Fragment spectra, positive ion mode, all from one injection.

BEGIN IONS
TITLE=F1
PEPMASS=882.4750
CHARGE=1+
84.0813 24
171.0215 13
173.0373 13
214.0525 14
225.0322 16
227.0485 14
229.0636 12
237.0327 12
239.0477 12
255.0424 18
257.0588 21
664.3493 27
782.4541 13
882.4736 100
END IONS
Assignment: Fragments with one fitting formula: 84.0813 C5H10N+. Formula: undetermined. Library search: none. RT 723 s.

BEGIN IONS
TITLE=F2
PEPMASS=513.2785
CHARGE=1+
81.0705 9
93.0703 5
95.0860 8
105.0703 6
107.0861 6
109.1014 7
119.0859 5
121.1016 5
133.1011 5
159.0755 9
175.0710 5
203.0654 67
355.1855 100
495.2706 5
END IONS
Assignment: Fragments with one fitting formula: 121.1016 C9H13+, 109.1014 C8H13+, 107.0861 C8H11+, 105.0703 C8H9+, 95.0860 C7H11+, 93.0703 C7H9+, 81.0705 C6H9+. Formula: undetermined. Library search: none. RT 708 s.

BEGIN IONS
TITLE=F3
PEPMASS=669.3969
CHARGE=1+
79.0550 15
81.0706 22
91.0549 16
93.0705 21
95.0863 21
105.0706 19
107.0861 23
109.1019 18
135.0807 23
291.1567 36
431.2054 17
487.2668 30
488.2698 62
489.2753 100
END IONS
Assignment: Fragments with one fitting formula: 135.0807 C9H11O+, 107.0861 C8H11+, 93.0705 C7H9+. Formula: undetermined. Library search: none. RT 717 s.

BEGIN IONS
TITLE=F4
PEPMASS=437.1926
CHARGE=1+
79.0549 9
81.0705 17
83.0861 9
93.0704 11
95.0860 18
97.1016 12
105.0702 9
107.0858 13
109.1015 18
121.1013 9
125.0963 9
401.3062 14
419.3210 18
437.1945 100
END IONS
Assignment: Fragments with one fitting formula: 125.0963 C8H13O+, 121.1013 C9H13+, 109.1015 C8H13+, 107.0858 C8H11+, 105.0702 C8H9+, 97.1016 C7H13+, 95.0860 C7H11+, 93.0704 C7H9+, 83.0861 C6H11+, 81.0705 C6H9+. Formula: undetermined. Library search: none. RT 705 s.

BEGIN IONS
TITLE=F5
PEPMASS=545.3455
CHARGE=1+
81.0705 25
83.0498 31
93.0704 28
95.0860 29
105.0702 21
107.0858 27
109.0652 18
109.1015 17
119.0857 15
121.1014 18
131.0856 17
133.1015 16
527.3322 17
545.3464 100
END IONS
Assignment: Fragments with one fitting formula: 133.1015 C10H13+, 131.0856 C10H11+, 121.1014 C9H13+, 119.0857 C9H11+, 109.1015 C8H13+, 109.0652 C7H9O+, 107.0858 C8H11+, 105.0702 C8H9+, 95.0860 C7H11+, 93.0704 C7H9+, 81.0705 C6H9+. Formula: undetermined. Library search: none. RT 721 s.

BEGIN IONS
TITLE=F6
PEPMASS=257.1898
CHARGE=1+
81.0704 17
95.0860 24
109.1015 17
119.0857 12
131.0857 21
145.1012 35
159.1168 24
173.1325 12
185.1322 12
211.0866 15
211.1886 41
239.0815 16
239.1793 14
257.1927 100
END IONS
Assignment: Mass differences fit H2O to 239.1793. Fragments with one fitting formula: 173.1325 C13H17+, 159.1168 C12H15+, 145.1012 C11H13+, 131.0857 C10H11+, 119.0857 C9H11+, 109.1015 C8H13+, 95.0860 C7H11+, 81.0704 C6H9+. Formula: undetermined. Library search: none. RT 723 s.

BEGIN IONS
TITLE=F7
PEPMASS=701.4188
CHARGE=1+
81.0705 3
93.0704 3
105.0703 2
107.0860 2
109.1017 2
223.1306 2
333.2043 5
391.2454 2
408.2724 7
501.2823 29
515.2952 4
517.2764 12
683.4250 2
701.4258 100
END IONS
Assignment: Fragments with one fitting formula: 109.1017 C8H13+, 107.0860 C8H11+, 105.0703 C8H9+, 93.0704 C7H9+, 81.0705 C6H9+. Formula: undetermined. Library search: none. RT 718 s.

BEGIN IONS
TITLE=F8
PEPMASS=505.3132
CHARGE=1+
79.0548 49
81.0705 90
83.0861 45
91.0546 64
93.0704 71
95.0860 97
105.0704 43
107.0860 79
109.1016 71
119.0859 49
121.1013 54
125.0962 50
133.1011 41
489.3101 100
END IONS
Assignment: Fragments with one fitting formula: 133.1011 C10H13+, 125.0962 C8H13O+, 121.1013 C9H13+, 119.0859 C9H11+, 109.1016 C8H13+, 107.0860 C8H11+, 105.0704 C8H9+, 95.0860 C7H11+, 93.0704 C7H9+, 91.0546 C7H7+, 83.0861 C6H11+, 81.0705 C6H9+, 79.0548 C6H7+. Formula: undetermined. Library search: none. RT 722 s.

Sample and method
Sample origin: Streptomyces clavuligerus
Sample metadata: strain: ATCC 27064
Title: Streptomyces clavuligerus Lab
